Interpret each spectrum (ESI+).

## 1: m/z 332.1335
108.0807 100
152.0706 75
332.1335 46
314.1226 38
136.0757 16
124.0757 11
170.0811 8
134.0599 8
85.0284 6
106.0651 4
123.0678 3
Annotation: Tentatively Pyridoxine + O-Hex, Cc1ncc(COC2OC(CO)C(O)C(O)C2O)c(CO)c1O or a related isomer (C14H21NO8, [M+H]+). Likely class: Pyridines and derivatives. tR 101 s.
Candidates for C14H21NO8 [M+H]+, with the chance of each: Pyridoxine + O-Hex, Cc1ncc(COC2OC(CO)C(O)C(O)C2O)c(CO)c1O: 24% | Cc1ncc(COCC2OC(O)C(O)C(O)C2O)c(CO)c1O: 6% | Cc1ncc(COC2(CO)OC(CO)C(O)C2O)c(CO)c1O: 4% | none of these: 66%
Annotated peaks: 332.1335 C14H22NO8+ precursor | 314.1226 C14H20NO7+ (H2O lost) | 170.0811 C8H12NO3+ | 152.0706 C8H10NO2+ | 136.0757 C8H10NO+ | 134.0599 C8H8NO+ | 124.0757 C7H10NO+ | 108.0807 C7H10N+ | 85.0284 C4H5O2+

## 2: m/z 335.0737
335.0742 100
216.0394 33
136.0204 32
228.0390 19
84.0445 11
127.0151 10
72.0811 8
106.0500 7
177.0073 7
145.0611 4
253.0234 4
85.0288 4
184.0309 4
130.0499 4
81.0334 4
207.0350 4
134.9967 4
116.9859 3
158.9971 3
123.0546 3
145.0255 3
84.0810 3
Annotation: Low-mass fragments fit 145.0611 C5H9N2O3+, 130.0499 C5H8NO3+, 106.0500 C3H8NO3+, 85.0288 C4H5O2+, 84.0810 C5H10N+, 84.0445 C4H6NO+, 81.0334 C5H5O+, 72.0811 C4H10N+. Commonly read as 84.0445 (glutamate or glutamine fragment), though other structures fit. No confident formula. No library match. tR 98 s.

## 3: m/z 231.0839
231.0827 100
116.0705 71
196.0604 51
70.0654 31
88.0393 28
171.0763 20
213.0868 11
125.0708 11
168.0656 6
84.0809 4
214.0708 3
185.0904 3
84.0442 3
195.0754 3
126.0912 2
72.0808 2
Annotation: Low-mass fragments fit 171.0763 C7H11N2O3+, 125.0708 C6H9N2O+, 88.0393 C3H6NO2+, 84.0809 C5H10N+, 70.0654 C4H8N+. Commonly read as 70.0654 (proline immonium), though other structures fit. No confident formula. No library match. tR 99 s.

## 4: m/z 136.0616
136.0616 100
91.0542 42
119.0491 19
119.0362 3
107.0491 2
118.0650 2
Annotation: The ion is C5H6N5+. tR 109 s.

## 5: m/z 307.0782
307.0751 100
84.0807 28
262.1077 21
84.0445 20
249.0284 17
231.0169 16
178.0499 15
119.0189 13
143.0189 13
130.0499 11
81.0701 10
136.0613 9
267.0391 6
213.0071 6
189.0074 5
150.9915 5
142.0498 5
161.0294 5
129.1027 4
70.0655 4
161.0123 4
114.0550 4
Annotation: Low-mass fragments fit 142.0498 C6H8NO3+, 130.0499 C5H8NO3+, 114.0550 C5H8NO2+, 84.0807 C5H10N+, 84.0445 C4H6NO+, 81.0701 C6H9+, 70.0655 C4H8N+. Commonly read as 84.0807 (lysine or pipecolate immonium), 84.0445 (glutamate or glutamine fragment), though other structures fit. No confident formula. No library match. tR 101 s.

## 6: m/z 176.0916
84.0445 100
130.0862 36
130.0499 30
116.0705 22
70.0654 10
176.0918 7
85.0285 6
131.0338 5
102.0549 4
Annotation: [M+H]+ of C7H13NO4, probably Poly(gamma-ethyl L-glutamate), CCOC(=O)CCC(N)C(=O)O. tR 109 s.
Candidates for C7H13NO4 [M+H]+, with the chance of each: Poly(gamma-ethyl L-glutamate), CCOC(=O)CCC(N)C(=O)O: 76% | none of these: 24%
Annotated peaks: 176.0918 C7H14NO4+ precursor | 131.0338 C5H7O4+ (C2H7N lost) | 130.0862 C6H12NO2+ (CH2O2 lost) | 130.0499 C5H8NO3+ (C2H6O lost) | 116.0705 C5H10NO2+ (C2H4O2 lost) | 102.0549 C4H8NO2+ from *CCC(N)C(=O)O | 85.0285 C4H5O2+ (C3H9NO2 lost) | 84.0445 C4H6NO+ (C3H8O3 lost) | 70.0654 C4H8N+

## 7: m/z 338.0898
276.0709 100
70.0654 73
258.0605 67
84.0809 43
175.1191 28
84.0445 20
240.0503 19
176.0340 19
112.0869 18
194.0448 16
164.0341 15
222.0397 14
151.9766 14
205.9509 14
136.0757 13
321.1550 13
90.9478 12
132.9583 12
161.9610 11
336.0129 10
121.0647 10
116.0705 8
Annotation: Low-mass fragments fit 136.0757 C8H10NO+, 121.0647 C8H9O+, 116.0705 C5H10NO2+, 112.0869 C5H10N3+, 84.0809 C5H10N+, 84.0445 C4H6NO+, 70.0654 C4H8N+. Commonly read as 84.0809 (lysine or pipecolate immonium), 84.0445 (glutamate or glutamine fragment), 70.0654 (proline immonium), though other structures fit. Ranked ion formulas (unconfirmed): C12H20NO8S+, score 0.24. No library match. tR 102 s.

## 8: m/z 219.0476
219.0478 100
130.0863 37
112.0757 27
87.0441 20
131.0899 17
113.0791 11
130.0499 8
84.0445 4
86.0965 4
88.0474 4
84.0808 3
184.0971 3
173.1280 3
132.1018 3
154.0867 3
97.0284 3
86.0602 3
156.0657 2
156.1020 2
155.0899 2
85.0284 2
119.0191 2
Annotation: Low-mass fragments fit 87.0441 C4H7O2+, 84.0445 C4H6NO+. No confident formula. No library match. tR 99 s.

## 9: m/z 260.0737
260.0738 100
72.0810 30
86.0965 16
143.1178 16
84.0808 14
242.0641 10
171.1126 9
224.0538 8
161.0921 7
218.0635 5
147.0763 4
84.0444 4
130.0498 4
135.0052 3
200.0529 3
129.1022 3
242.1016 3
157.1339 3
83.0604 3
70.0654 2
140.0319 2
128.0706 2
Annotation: Tentative composition C8H15NNaO7+. tR 109 s.
Annotated peaks: 260.0738 C8H15NNaO7+ precursor | 242.0641 C8H13NNaO6+ (H2O lost) | 218.0635 C6H13NNaO6+ (C2H2O lost) | 200.0529 C6H11NNaO5+ (C2H4O2 lost) | 140.0319 C4H7NNaO3+ | 130.0498 C5H8NO3+ | 128.0706 C6H10NO2+ | 86.0965 C5H12N+ | 84.0808 C5H10N+ | 84.0444 C4H6NO+ | 72.0810 C4H10N+ | 70.0654 C4H8N+

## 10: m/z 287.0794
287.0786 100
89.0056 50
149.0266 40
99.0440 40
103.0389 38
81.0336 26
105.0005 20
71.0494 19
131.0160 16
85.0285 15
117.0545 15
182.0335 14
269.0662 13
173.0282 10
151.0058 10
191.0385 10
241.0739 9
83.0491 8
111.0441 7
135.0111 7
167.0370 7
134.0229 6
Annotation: C9H19O8S+; most likely C9H18O8S as [M+H]+. No structure assigned. tR 108 s.
Candidates for C9H18O8S [M+H]+, with the chance of each: O=C(O)C(O)CCS(=O)CC(O)C(O)C(O)CO (in silico): 13% | none of these: 87%
Annotated peaks: 287.0786 C9H19O8S+ precursor | 241.0739 C8H17O6S+ (CH2O2 lost) | 173.0282 C3H9O8+ | 167.0370 C5H11O4S+ | 151.0058 C4H7O4S+ | 149.0266 C5H9O3S+ | 135.0111 C4H7O3S+ | 131.0160 C5H7O2S+ | 117.0545 C5H9O3+ | 111.0441 C6H7O2+ | 105.0005 C3H5O2S+ | 103.0389 C4H7O3+ | 99.0440 C5H7O2+ | 89.0056 C3H5OS+ | 85.0285 C4H5O2+ | 83.0491 C5H7O+ | 81.0336 C5H5O+ | 71.0494 C4H7O+

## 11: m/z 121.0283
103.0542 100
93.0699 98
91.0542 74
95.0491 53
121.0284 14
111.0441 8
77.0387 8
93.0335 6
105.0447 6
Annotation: The ion is C7H5O2+. Much of the strong signal is not assigned to this ion. tR 106 s.

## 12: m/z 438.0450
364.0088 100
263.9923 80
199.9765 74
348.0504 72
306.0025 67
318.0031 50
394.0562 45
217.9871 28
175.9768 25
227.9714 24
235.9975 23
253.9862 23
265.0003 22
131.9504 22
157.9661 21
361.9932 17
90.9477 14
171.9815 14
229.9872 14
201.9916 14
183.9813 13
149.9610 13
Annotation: Likely iron adduct ion: FeC14H22O12+. tR 105 s.

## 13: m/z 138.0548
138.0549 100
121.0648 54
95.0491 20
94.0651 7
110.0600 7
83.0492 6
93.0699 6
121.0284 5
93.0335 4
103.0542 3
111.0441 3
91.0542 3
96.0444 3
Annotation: The ion is C7H8NO2+. tR 105 s.

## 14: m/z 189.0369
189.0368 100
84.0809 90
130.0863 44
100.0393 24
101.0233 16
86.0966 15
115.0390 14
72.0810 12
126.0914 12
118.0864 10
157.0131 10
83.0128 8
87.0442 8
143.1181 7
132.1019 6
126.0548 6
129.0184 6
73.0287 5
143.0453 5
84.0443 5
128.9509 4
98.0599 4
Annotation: Low-mass fragments fit 143.0453 C5H7N2O3+, 87.0442 C4H7O2+, 84.0443 C4H6NO+, 73.0287 C3H5O2+. No confident formula. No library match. tR 100 s.

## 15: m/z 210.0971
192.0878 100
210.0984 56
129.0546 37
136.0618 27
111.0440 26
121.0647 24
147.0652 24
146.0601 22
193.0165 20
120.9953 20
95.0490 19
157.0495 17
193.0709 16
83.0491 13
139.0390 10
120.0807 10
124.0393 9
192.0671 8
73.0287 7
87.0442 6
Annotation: The ion is C7H16NO6+. A better scan would help confirm this. tR 106 s.

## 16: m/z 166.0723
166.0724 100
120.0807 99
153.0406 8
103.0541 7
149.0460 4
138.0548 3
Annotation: Tentative composition C6H8N5O+. tR 103 s.

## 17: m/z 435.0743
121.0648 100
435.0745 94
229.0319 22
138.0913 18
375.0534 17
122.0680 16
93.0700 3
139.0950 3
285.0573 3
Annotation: C14H20NaO14+; most likely C14H20O14 as [M+Na]+. No structure assigned. A better scan would help confirm this. tR 102 s.
Candidates for C14H20O14 [M+Na]+, with the chance of each: CC(=O)OC(O)C1OC(O)C(O)(OC(C)=O)C(O)(OC(C)=O)C1(O)OC(C)=O: 6% | CC(=O)OC(=O)C(O)(OC(C)=O)C(O)(OC(C)=O)C(O)(OC(C)=O)C(O)CO: 5% | CC(=O)OC1(O)OC(CO)C(O)(OC(C)=O)C(O)(OC(C)=O)C1(O)OC(C)=O: 5% | none of these: 84%
Annotated peaks: 435.0745 C14H20NaO14+ precursor | 375.0534 C12H16NaO12+ (C2H4O2 lost) | 229.0319 C7H10NaO7+ | 121.0648 C8H9O+

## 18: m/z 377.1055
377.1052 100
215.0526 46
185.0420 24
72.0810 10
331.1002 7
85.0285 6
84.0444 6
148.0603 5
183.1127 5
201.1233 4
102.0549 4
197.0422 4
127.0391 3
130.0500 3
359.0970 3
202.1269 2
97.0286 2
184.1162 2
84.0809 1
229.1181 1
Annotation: Precursor loses CH2O2 to 331.1002, C6H10O5 to 215.0526. Low-mass fragments fit 130.0500 C5H8NO3+, 127.0391 C6H7O3+, 102.0549 C4H8NO2+, 85.0285 C4H5O2+, 84.0444 C4H6NO+, 72.0810 C4H10N+. No confident formula. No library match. tR 108 s.

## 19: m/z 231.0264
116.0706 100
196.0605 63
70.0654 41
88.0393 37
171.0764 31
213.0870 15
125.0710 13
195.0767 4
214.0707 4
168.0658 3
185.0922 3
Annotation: Low-mass fragments fit 88.0393 C3H6NO2+, 70.0654 C4H8N+. Commonly read as 70.0654 (proline immonium), though other structures fit. No confident formula. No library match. tR 105 s.

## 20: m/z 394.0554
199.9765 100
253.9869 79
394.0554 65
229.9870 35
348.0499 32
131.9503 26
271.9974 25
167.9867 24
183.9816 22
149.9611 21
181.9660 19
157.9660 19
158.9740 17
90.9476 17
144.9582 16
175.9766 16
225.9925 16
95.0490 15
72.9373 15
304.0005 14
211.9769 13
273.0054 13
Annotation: Likely inorganic or metal-containing ion. tR 108 s.

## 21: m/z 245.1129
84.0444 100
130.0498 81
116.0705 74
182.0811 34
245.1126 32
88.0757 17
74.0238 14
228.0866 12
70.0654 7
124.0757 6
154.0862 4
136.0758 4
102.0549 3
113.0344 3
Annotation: C10H17N2O5+; most likely C10H16N2O5 as [M+H]+. No structure assigned. Likely class: Carboxylic acids and derivatives. tR 105 s.
Annotated peaks: 245.1126 C10H17N2O5+ precursor | 228.0866 C10H14NO5+ (NH3 lost) | 182.0811 C9H12NO3+ (CH5NO2 lost) | 154.0862 C8H12NO2+ (C2H5NO3 lost) | 130.0498 C5H8NO3+ | 124.0757 C7H10NO+ | 116.0705 C5H10NO2+ | 88.0757 C4H10NO+ | 84.0444 C4H6NO+ | 74.0238 C2H4NO2+ | 70.0654 C4H8N+

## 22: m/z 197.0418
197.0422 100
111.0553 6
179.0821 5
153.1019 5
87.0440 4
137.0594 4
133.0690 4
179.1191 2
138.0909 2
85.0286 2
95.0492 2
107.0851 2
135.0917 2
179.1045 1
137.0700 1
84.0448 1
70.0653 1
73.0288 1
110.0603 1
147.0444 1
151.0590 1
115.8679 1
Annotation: Low-mass fragments fit 95.0492 C6H7O+, 87.0440 C4H7O2+, 85.0286 C4H5O2+, 73.0288 C3H5O2+. No confident formula. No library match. tR 107 s.

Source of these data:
Organism or sample type: Solanum lycopersicum
MS platform: Q Exactive
Preparation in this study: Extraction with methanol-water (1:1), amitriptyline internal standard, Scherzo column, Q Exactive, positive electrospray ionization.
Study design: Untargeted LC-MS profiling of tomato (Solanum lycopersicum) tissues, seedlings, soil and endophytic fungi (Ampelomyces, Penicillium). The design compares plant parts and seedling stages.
Material: Leaves
Method: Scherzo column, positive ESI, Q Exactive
Extract: methanol-water (1:1)
Study: Tomato Endophyte Positive Mode
Tags: Tomato, Endophyte
